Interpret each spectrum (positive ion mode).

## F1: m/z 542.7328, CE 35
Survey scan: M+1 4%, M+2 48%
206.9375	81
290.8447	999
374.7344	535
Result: Likely inorganic or metal-containing ion. Estimated probability 0.65. Elutes at 688 s.

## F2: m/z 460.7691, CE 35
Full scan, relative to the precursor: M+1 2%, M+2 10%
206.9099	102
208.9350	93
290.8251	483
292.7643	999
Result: Likely inorganic or metal-containing ion. Estimated probability 0.65. Elutes at 689 s.

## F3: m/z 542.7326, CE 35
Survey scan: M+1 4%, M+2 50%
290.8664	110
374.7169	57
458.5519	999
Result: Likely inorganic or metal-containing ion. This scan alone may not settle the call. Estimated probability 0.78. Elutes at 690 s.

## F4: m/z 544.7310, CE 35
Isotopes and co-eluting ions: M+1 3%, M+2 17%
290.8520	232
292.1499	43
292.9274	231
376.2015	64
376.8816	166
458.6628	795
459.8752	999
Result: Likely inorganic or metal-containing ion. Estimated probability 0.65. Elutes at 691 s.

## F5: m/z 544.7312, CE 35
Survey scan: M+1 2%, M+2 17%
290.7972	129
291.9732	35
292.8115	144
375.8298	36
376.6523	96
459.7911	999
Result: Likely inorganic or metal-containing ion. Estimated probability 0.65. Elutes at 693 s.

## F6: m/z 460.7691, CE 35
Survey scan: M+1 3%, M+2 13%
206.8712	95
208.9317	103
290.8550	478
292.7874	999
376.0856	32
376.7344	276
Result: Likely inorganic or metal-containing ion. Estimated probability 0.65. Elutes at 693 s.

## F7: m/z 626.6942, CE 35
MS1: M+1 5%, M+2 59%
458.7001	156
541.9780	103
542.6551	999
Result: Likely inorganic or metal-containing ion. Estimated probability 0.65. Elutes at 694 s.

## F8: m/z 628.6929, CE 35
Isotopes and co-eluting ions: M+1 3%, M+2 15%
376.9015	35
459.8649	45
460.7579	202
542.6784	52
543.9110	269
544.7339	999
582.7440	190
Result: Likely inorganic or metal-containing ion. Estimated probability 0.65. Elutes at 696 s.

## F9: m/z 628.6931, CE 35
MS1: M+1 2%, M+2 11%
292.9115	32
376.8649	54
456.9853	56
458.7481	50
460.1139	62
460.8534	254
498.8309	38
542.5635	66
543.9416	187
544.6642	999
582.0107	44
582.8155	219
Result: Likely inorganic or metal-containing ion. Estimated probability 0.65. Elutes at 698 s.

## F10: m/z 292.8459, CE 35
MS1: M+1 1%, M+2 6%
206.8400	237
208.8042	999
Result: Likely inorganic or metal-containing ion. Estimated probability 0.65. Elutes at 699 s.

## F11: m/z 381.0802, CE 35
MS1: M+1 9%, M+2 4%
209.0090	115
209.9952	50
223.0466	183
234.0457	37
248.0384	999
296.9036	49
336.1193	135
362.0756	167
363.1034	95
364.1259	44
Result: Candidate ion formulas, none certain: C11H18N4O9P+ (51% of fragment height). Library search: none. Elutes at 704 s.

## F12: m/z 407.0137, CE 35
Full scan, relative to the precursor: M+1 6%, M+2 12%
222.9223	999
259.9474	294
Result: Likely inorganic or metal-containing ion. Estimated probability 0.65. Elutes at 707 s.

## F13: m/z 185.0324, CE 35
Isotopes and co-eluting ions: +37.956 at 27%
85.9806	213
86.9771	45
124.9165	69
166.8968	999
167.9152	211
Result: Likely inorganic or metal-containing ion. Estimated probability 0.65. Elutes at 709 s.

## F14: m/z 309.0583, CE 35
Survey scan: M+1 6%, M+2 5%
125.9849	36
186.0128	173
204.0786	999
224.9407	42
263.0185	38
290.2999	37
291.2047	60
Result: Candidate ion formulas, none certain: C18H13O3S+ (44% of fragment height). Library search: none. Elutes at 711 s.

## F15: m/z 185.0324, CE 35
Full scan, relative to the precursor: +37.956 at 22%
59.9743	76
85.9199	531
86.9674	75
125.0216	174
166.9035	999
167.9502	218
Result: Likely inorganic or metal-containing ion. Estimated probability 0.65. Elutes at 712 s.

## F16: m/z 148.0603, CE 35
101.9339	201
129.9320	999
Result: Best ion formula, uncertain: C5H10NO4+. Some main peaks are unassigned, so the spectrum may be mixed. The spectrum may be mixed. Elutes at 718 s.

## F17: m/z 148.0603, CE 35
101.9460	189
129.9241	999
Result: Best ion formula, uncertain: C5H10NO4+. Some main peaks are unassigned, so the spectrum may be mixed. The spectrum may be mixed. Elutes at 721 s.

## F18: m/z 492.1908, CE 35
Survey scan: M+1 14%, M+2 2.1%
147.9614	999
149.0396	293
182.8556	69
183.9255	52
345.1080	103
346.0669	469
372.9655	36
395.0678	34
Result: Candidate ion formulas, none certain: C20H35N3O7PS+ (62% of fragment height). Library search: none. Elutes at 726 s.

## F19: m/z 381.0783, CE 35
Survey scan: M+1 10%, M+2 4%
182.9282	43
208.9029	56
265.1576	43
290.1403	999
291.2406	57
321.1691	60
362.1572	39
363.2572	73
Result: Candidate ion formulas, none certain: C13H23N2O5P2S+ (38% of fragment height). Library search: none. Elutes at 728 s.

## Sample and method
Listed for the study as a whole: Petroselinum crispum, blank sample
Acquired on: LTQ-FT (Thermo Fisher Scientific)
Sample: organism: Petroselinum crispum; tissue: shoot; cultivar: Paramount; treatment: cultivation shelf grown
Data set: LC-MS analysis of parsley
Repository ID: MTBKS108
